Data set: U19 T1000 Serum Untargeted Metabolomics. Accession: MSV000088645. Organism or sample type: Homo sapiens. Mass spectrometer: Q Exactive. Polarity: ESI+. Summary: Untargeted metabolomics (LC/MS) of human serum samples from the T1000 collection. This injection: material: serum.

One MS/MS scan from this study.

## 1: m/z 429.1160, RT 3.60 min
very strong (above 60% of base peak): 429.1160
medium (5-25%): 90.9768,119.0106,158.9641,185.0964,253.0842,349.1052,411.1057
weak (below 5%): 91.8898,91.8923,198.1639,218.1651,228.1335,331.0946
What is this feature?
Tentative composition C20H22NaO9+.
